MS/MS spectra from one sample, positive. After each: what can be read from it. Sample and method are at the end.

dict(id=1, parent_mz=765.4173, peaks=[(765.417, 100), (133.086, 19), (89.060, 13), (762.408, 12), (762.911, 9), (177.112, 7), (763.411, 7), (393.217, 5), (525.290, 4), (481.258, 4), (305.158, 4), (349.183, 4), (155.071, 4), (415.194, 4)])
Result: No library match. No confident formula. Fragments with one fitting formula: 133.086 C6H13O3+, 89.060 C4H9O2+. tR 4.5 min.

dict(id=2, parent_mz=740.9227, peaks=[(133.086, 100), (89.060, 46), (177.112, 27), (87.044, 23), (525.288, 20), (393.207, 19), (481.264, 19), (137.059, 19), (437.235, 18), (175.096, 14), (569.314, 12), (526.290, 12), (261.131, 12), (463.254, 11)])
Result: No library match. No confident formula. Fragments with one fitting formula: 133.086 C6H13O3+, 89.060 C4H9O2+, 87.044 C4H7O2+. tR 4.5 min.

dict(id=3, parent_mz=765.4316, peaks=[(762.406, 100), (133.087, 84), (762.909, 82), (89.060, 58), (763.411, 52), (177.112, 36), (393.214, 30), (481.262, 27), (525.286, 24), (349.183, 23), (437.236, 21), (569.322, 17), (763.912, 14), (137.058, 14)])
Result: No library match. No confident formula. Fragments with one fitting formula: 89.060 C4H9O2+. tR 4.6 min.

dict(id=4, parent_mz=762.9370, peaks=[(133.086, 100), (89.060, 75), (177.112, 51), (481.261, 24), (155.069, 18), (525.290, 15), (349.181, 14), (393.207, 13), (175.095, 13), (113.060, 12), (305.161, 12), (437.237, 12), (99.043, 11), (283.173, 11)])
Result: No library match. No confident formula. Fragments with one fitting formula: 133.086 C6H13O3+, 113.060 C6H9O2+, 89.060 C4H9O2+. tR 4.6 min.

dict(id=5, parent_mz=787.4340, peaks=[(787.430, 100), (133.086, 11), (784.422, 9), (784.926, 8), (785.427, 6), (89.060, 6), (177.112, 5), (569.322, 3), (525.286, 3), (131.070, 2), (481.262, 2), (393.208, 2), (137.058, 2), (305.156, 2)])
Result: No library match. No confident formula. Fragments with one fitting formula: 133.086 C6H13O3+, 131.070 C6H11O3+, 89.060 C4H9O2+. tR 4.6 min.

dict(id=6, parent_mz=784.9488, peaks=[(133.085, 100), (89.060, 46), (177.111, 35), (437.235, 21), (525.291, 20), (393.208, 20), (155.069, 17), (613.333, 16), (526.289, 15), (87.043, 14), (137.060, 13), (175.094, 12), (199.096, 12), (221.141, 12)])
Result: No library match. No confident formula. Fragments with one fitting formula: 89.060 C4H9O2+. tR 4.6 min.

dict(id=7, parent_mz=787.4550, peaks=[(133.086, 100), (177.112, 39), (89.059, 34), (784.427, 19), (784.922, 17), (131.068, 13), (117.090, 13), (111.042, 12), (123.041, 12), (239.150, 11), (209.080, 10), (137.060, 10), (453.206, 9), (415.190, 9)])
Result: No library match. No confident formula. Fragments with one fitting formula: 133.086 C6H13O3+. tR 4.6 min.

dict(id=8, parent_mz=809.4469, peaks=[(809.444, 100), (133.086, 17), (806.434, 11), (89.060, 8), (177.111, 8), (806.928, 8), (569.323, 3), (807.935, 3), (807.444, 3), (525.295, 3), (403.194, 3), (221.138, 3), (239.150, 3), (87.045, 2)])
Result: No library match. No confident formula. Fragments with one fitting formula: 133.086 C6H13O3+, 89.060 C4H9O2+. tR 4.6 min.

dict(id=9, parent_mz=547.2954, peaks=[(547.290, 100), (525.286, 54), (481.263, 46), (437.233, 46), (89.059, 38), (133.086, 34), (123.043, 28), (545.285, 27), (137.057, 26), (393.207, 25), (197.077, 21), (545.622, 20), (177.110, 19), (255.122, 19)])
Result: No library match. No confident formula. Fragments with one fitting formula: 133.086 C6H13O3+, 89.059 C4H9O2+. tR 4.6 min.

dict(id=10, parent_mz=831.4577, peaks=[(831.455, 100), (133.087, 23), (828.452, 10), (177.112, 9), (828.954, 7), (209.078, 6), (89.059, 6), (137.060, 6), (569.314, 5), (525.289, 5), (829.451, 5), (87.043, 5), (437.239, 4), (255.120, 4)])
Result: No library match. No confident formula. Fragments with one fitting formula: 89.059 C4H9O2+. tR 4.7 min.

dict(id=11, parent_mz=569.3322, peaks=[(133.085, 100, "C6H13O3+"), (89.060, 83, "C4H9O2+"), (177.112, 36, "C8H17O4+"), (437.238, 27, "C20H37O10+"), (267.120, 22), (123.040, 18), (87.044, 17, "C4H7O2+"), (135.075, 16), (123.081, 16), (181.085, 16), (323.147, 16), (113.059, 16), (295.156, 15), (525.284, 15)])
Result: Tentative composition C30H49O10+. tR 4.7 min.

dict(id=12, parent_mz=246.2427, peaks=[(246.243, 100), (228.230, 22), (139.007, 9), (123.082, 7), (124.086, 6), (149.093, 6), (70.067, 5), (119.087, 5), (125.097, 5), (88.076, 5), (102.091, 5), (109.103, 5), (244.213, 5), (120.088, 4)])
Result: Tentative composition C14H32NO2+. tR 5.1 min.

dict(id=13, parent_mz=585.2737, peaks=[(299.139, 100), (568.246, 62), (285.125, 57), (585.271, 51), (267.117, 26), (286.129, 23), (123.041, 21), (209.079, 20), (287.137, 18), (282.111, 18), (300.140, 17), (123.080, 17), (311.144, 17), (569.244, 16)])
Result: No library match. No confident formula. tR 5.3 min.

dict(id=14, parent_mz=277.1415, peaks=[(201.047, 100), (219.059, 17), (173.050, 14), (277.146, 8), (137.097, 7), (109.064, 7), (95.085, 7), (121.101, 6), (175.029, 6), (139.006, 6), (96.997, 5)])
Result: Tentative composition C14H22NaO4+. This ion alone may not settle the call. Some main peaks are unassigned, so the spectrum may be mixed. tR 5.5 min.

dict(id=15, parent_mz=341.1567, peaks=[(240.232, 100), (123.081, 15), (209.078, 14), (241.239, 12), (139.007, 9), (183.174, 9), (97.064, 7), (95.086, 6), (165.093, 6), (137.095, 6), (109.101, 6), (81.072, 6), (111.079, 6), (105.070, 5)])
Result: Tentative composition C15H26NaO7+. The call may need more than this one scan. Some main peaks are unassigned, so the spectrum may be mixed. tR 5.7 min.

dict(id=16, parent_mz=411.2764, peaks=[(143.118, 100, "C7H15N2O+"), (105.070, 84, "C8H9+ (piece *C(C)c1ccccc1)"), (186.124, 43, "C8H16N3O2+"), (290.187, 27, "C16H24N3O2+ (piece *C(=O)NCCCCCCNC(=O)NC(C)c1ccccc1)"), (117.140, 13, "C6H17N2+"), (100.113, 10, "C6H14N+"), (160.144, 10, "C7H18N3O+"), (123.040, 8), (144.120, 8), (126.092, 8, "C7H12NO+"), (106.073, 7), (209.078, 6), (123.080, 6), (264.206, 5)])
Result: [M+H]+ of C24H34N4O2, probably CC(NC(=O)NCCCCCCNC(=O)NC(C)c1ccccc1)c1ccccc1. Likely class: Benzene and substituted derivatives. tR 5.8 min.
Structure candidates for C24H34N4O2 [M+H]+, most likely first: CC(NC(=O)NCCCCCCNC(=O)NC(C)c1ccccc1)c1ccccc1 77%; none of these 23%

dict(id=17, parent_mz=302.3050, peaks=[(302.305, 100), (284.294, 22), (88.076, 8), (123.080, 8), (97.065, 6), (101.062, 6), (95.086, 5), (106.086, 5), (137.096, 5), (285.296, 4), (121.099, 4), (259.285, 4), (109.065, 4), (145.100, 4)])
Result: The ion is C18H40NO2+. tR 6.5 min.

dict(id=18, parent_mz=544.3398, peaks=[(184.073, 100, "C5H15NO4P+"), (104.107, 23, "C5H14NO+"), (544.340, 19, "C28H51NO7P+ (precursor)"), (483.247, 15), (185.076, 6), (125.000, 5, "C2H6O4P+"), (526.330, 5, "C28H49NO6P+ loss of H2O"), (86.097, 4, "C5H12N+"), (484.251, 4)])
Result: Probably LPC 20:4, C28H50NO7P, as [M+H]+. tR 6.8 min.

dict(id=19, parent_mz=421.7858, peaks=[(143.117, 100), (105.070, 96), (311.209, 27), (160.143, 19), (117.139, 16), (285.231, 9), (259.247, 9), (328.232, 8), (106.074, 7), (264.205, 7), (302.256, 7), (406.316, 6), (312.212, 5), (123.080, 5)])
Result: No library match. No confident formula. Fragments with one fitting formula: 117.139 C6H17N2+, 105.070 C8H9+. tR 7.0 min.

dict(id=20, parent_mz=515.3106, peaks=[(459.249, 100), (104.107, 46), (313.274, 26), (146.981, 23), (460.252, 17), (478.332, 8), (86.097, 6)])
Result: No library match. No confident formula. Mass differences fit C4H8 to 459.249. Fragments with one fitting formula: 104.107 C5H14NO+. tR 7.0 min.

dict(id=21, parent_mz=544.3366, peaks=[(485.263, 100, "C23H43NaO7P+ loss of C3H9N"), (104.108, 30, "C5H14NO+"), (184.073, 28), (146.980, 26), (339.294, 24), (486.267, 24), (544.339, 20, "C26H52NNaO7P+ (precursor)"), (197.078, 12), (209.076, 12), (267.122, 11), (123.081, 10), (283.113, 10), (123.043, 9), (255.119, 9)])
Result: Probably LPC 18:1, C26H52NO7P, as [M+Na]+. tR 7.2 min.

dict(id=22, parent_mz=482.3610, peaks=[(184.073, 100, "C5H15NO4P+"), (104.107, 95, "C5H14NO+"), (125.000, 60, "C2H6O4P+"), (480.343, 58), (181.027, 26, "C5H10O5P+"), (240.099, 25, "C8H19NO5P+"), (482.360, 25, "C24H53NO6P+ (precursor)"), (166.062, 21, "C9H10O3+•"), (86.097, 20, "C5H12N+"), (123.080, 12), (181.084, 9), (339.288, 8, "C21H39O3+"), (235.128, 6), (237.107, 6)])
Result: Probably LPC O-16:0, C24H52NO6P, as [M+H]+. tR 7.2 min.

dict(id=23, parent_mz=546.3526, peaks=[(487.279, 100, "C23H45NaO7P+ loss of C3H9N"), (488.282, 31), (104.107, 29, "C5H14NO+"), (123.041, 18), (146.981, 17, "C2H5NaO4P+"), (341.306, 15, "C21H41O3+"), (546.353, 12, "C26H54NNaO7P+ (precursor)"), (209.077, 11), (123.081, 11), (197.080, 11), (223.092, 10), (181.085, 10), (211.092, 9), (184.075, 9)])
Result: Probably LPC 18:0, C26H54NO7P, as [M+Na]+. tR 7.7 min.

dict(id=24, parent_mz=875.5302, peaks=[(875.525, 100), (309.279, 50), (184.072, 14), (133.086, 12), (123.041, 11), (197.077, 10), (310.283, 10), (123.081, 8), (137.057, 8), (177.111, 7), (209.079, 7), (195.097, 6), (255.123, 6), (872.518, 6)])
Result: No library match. No confident formula. Fragments with one fitting formula: 133.086 C6H13O3+. tR 8.0 min.

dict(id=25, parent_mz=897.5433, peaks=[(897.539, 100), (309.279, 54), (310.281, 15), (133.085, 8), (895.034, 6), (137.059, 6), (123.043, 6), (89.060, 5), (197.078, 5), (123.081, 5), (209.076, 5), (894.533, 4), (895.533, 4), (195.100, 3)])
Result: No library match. No confident formula. Fragments with one fitting formula: 89.060 C4H9O2+. tR 8.1 min.

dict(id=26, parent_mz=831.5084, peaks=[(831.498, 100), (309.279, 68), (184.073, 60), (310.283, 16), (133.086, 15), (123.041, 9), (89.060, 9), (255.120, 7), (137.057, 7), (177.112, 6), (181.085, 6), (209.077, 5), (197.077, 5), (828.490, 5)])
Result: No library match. No confident formula. Fragments with one fitting formula: 133.086 C6H13O3+, 89.060 C4H9O2+. tR 8.1 min.

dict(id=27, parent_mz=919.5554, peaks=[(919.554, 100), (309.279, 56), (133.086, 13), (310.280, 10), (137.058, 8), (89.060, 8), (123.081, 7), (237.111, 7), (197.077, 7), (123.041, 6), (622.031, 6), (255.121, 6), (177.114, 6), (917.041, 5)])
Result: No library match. No confident formula. Fragments with one fitting formula: 133.086 C6H13O3+, 89.060 C4H9O2+. tR 8.1 min.

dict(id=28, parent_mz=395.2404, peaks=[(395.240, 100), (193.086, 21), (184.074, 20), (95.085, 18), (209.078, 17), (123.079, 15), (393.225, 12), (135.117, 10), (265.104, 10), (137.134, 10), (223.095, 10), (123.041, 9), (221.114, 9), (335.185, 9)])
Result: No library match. No confident formula. Fragments with one fitting formula: 135.117 C10H15+, 95.085 C7H11+. tR 8.1 min.

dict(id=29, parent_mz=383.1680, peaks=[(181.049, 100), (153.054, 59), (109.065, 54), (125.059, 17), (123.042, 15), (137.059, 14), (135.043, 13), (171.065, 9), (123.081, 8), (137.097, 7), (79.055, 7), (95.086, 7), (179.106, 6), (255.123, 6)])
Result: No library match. No confident formula. Fragments with one fitting formula: 153.054 C8H9O3+, 109.065 C7H9O+, 95.086 C7H11+. tR 8.3 min.

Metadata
Species named by the depositors: Homo sapiens
Instrument: maXis
Method: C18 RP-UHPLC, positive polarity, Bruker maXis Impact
Extract: ethanol
Data set: CIAO C18-LC-MS/MS Positive Polarity
